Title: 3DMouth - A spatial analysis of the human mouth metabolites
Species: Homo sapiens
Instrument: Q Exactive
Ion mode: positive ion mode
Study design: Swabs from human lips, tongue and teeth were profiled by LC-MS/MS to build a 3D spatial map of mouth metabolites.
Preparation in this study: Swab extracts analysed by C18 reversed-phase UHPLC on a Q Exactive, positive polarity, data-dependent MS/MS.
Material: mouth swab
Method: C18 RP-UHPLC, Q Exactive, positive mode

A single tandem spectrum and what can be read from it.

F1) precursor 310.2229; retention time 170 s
75.1003 6%
100.0760 9%
101.0600 7% "C5H9O2+"
114.0915 6%
123.0917 7%
193.0969 11%
211.1075 15%
248.1390 15%
265.1656 100% "C12H25O6+ (C2H7N lost)"
266.1686 19%
Identity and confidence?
Tentatively C=CCOCCOCCOCCOCCOCCOC (C14H28O6, [M+NH4]+). This scan alone may not settle the call.
Chance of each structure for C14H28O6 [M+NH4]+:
- C=CCOCCOCCOCCOCCOCCOC: 0.58
- none of these: 0.42
